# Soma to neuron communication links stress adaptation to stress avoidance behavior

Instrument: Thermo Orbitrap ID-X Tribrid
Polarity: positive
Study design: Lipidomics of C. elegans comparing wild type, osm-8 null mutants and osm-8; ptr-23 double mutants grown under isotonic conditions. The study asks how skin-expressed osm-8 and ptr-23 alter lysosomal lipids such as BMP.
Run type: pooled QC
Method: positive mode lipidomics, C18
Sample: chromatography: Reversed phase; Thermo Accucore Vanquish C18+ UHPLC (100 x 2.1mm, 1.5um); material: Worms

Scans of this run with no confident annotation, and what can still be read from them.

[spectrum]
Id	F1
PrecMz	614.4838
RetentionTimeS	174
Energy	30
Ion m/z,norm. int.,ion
71.086,23,C5H11+
89.060,98,C4H9O2+
90.982,20,
94.052,17,
105.893,21,
133.086,100,C6H13O3+
200.783,16,
248.220,17,
248.284,20,
431.279,17,
Result: Likely formula C31H64O10 ([M+NH4]+, ion C31H68NO10+).
Ranked candidates for C31H64O10 [M+NH4]+: CCCCCCCCCCCCCOCCOCCOCCOCCOCCOCCOCCOCCOCCO: 0.43; CCCCCCCCOCCOCCOCCOCCOCCOCCOCCOCCOCCOCCCCC: 0.05; something else: 0.52

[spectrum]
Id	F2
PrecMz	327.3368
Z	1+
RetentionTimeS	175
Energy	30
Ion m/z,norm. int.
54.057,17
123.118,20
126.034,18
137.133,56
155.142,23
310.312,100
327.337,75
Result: Composition C20H43N2O+; not identified further. A better scan would help confirm this. The spectrum may be mixed.

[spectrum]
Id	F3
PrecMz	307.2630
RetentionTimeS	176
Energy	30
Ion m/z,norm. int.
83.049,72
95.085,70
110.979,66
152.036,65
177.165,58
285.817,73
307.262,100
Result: Composition C20H35O2+; not identified further. A better scan would help confirm this.
